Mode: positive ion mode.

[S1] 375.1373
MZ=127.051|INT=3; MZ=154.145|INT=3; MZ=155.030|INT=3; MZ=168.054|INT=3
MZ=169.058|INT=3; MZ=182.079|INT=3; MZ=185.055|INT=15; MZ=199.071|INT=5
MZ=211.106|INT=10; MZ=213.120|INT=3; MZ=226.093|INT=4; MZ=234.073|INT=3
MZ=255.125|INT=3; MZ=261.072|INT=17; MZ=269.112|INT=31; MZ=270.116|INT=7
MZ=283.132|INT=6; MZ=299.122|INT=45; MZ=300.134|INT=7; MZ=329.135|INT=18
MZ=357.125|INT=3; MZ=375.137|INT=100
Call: Losses from the precursor: CH2O2 to 329.135. Formula candidates: C19H23N2O4S+ 0.60; C15H23N2O9+ 0.33. Top candidate: [M+H]+ of C19H22N2O4S. Assuming C19H23N2O4S+: assigned ions: 357.125 C19H21N2O3S+, 329.135 C18H21N2O2S+, 299.122 C17H19N2OS+, 283.132 C18H19O3+, 269.112 C16H17N2S+, 261.072 C18H13S+, 211.106 C10H15N2O3+, 199.071 C8H11N2O4+, 185.055 C7H9N2O4+, 182.079 C9H12NO3+, 127.051 C5H7N2O2+. RT = 26 s

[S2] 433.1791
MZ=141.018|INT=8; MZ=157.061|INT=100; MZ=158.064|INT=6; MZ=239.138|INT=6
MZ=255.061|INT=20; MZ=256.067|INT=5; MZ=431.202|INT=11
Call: Formula candidates: C22H29N2O5S+ 0.13. RT = 174 s

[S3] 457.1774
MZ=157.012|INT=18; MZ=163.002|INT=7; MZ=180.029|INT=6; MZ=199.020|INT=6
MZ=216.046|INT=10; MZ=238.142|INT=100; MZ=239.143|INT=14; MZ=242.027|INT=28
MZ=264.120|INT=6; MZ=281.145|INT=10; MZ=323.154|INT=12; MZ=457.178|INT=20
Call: Formula candidates: C24H29N2O5S+ 0.11. RT = 247 s

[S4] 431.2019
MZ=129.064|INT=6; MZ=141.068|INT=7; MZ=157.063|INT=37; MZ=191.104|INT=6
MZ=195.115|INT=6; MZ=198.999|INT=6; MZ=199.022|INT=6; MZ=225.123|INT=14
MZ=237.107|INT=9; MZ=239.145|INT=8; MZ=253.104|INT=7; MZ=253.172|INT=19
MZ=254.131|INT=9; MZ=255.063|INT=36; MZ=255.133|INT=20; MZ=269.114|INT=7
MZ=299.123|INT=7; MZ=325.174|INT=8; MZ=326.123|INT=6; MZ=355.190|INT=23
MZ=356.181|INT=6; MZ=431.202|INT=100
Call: Formula candidates: C19H31N2O9+ 0.12. RT = 172 s

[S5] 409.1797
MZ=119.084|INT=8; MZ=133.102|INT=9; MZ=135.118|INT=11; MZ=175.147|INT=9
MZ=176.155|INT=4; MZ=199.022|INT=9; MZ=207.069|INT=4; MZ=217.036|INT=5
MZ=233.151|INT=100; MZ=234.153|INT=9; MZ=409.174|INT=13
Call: Ion C19H30NaO8+, likely [M+Na]+ of C19H30O8; structure open. Confidence 0.87. RT = 207 s.
Fragment ions: 133.102 = C10H13+; 135.118 = C10H15+; 217.036 = C8H9O7+ (C11H21NaO lost); 233.151 = C13H22NaO2+ (C6H8O6 lost)

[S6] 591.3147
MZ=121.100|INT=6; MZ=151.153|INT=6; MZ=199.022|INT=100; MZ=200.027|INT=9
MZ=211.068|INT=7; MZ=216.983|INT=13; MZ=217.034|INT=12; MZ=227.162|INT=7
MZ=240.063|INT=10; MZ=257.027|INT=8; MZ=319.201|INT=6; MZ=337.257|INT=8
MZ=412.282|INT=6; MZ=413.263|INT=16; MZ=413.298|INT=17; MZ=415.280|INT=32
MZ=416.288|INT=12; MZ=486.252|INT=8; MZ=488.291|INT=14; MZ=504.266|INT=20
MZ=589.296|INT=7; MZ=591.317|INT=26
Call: Tentative composition C30H48NaO10+. Confidence 0.89. RT = 271 s.
Chance of each structure for C30H48O10 [M+Na]+: chenodeoxycholoyl-24-O-(beta-glucuronate), CC(CCC(=O)OC1OC(C(=O)O)C(O)C(O)C1O)C1CCC2C3C(O)CC4CC(O)CCC4(C)C3CCC12C (0.10); CC(CCC(=O)O)C1CCC2C3C(O)CC4CC(OC5OC(C(=O)O)C(O)C(O)C5O)CCC4(C)C3CCC12C (0.09); hyodeoxycholoyl-24-O-(beta-glucuronate), CC(CCC(=O)OC1OC(C(=O)O)C(O)C(O)C1O)C1CCC2C3CC(O)C4CC(O)CCC4(C)C3CCC12C (0.04); none of these (0.77)
Fragment ions: 319.201 = C21H28NaO+; 337.257 = C17H37O6+; 413.263 = C24H38NaO4+ (C6H10O6 lost); 413.298 = C25H42NaO3+ (C5H6O7 lost); 415.280 = C24H40NaO4+ (C6H8O6 lost); 591.317 = C30H48NaO10+ precursor

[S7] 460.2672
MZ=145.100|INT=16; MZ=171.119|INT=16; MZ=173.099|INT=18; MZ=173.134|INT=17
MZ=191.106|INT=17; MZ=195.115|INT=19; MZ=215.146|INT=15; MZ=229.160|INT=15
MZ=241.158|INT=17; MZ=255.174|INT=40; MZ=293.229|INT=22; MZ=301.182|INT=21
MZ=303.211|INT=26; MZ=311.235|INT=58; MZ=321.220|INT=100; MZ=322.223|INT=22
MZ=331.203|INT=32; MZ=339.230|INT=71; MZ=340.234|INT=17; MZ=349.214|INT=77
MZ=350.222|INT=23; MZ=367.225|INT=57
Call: Tentative composition C26H38NO6+. Confidence 0.67. RT = 285 s.
Fragment ions: 145.100 = C11H13+; 171.119 = C13H15+; 173.134 = C13H17+; 191.106 = C12H15O2+; 195.115 = C15H15+; 229.160 = C16H21O+; 241.158 = C17H21O+; 255.174 = C18H23O+; 301.182 = C19H25O3+ (C7H13NO3 lost); 303.211 = C23H27+ (C3H11NO6 lost); 311.235 = C22H31O+ (C4H7NO5 lost); 321.220 = C23H29O+ (C3H9NO5 lost); 331.203 = C24H27O+ (C2H11NO5 lost); 339.230 = C23H31O2+ (C3H7NO4 lost); 349.214 = C24H29O2+ (C2H9NO4 lost); 367.225 = C24H31O3+ (C2H7NO3 lost)

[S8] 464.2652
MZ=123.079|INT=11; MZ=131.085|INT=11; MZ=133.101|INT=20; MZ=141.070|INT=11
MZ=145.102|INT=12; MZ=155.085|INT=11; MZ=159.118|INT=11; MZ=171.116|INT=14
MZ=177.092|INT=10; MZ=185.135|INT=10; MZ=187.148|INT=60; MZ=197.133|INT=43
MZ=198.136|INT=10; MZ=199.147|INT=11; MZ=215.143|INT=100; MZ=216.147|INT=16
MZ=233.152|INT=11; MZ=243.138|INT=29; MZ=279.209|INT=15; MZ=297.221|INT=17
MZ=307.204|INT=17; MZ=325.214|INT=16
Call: Tentative composition C25H38NO7+. Confidence 0.56. RT = 245 s.
Fragment ions: 123.079 = C8H11O+; 131.085 = C10H11+; 133.101 = C10H13+; 141.070 = C11H9+; 145.102 = C11H13+; 155.085 = C12H11+; 159.118 = C12H15+; 171.116 = C13H15+; 177.092 = C11H13O2+; 187.148 = C14H19+; 197.133 = C15H17+; 199.147 = C15H19+; 215.143 = C15H19O+; 233.152 = C15H21O2+; 243.138 = C16H19O2+; 279.209 = C21H27+ (C4H11NO7 lost); 297.221 = C21H29O+ (C4H9NO6 lost); 307.204 = C22H27O+ (C3H11NO6 lost); 325.214 = C22H29O2+ (C3H9NO5 lost)

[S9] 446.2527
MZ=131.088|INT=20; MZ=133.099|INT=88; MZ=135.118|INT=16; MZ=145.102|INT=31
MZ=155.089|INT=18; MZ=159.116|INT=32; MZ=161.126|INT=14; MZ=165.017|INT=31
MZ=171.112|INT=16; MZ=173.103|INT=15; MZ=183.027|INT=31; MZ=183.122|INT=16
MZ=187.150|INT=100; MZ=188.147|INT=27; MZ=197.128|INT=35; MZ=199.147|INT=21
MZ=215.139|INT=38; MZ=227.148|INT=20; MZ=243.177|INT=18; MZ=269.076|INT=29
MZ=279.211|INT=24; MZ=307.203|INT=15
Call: Losses from the precursor: C8H13NO5 to 243.177. Fragments with one fitting formula: 135.118 C10H15+. RT = 245 s

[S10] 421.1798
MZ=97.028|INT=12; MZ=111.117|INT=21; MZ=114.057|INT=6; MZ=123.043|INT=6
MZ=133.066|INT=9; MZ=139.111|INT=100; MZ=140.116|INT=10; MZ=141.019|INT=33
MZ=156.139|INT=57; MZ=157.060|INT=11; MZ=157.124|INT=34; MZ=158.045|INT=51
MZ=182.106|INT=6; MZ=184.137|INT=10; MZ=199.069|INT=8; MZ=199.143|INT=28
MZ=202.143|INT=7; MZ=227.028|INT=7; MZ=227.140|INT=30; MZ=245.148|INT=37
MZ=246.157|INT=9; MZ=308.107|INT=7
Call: Losses from the precursor: C6H8O6 to 245.148. Fragments with one fitting formula: 111.117 C8H15+. RT = 209 s

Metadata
Source given for the study: animalia
MS platform: maXis
Preparation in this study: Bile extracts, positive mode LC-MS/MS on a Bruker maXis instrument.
Method: positive mode LC-MS/MS, maXis
Material: gallbladder
Dataset: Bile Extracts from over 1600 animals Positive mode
